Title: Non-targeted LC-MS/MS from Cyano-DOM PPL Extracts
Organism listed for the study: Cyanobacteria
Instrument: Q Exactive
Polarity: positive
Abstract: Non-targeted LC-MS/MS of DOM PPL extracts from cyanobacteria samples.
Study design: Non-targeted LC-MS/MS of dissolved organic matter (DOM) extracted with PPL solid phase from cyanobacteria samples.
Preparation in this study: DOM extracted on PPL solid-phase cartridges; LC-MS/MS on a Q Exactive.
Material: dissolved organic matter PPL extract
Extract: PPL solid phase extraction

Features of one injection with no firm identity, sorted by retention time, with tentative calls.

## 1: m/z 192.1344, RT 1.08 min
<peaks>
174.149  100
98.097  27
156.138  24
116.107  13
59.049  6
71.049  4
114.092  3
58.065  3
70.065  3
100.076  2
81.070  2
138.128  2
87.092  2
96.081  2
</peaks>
Best ion formula, uncertain: C7H18N3O3+. Another ion of the same compound would help confirm this.

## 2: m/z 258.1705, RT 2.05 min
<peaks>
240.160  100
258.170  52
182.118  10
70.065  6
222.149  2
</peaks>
Likely formula C13H23NO4 ([M+H]+, ion C13H24NO4+).
Peak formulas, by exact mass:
  70.065 C4H8N+ (C9H16O4 lost)
  182.118 C10H16NO2+ (C3H8O2 lost)
  240.160 C13H22NO3+ (H2O lost)
  258.170 C13H24NO4+ precursor

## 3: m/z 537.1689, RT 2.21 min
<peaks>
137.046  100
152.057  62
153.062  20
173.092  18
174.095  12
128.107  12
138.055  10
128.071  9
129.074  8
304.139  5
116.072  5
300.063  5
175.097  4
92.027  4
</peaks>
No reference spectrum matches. No formula scored well. Fragments with one fitting formula: 173.092 C7H13N2O3+, 138.055 C7H8NO2+.
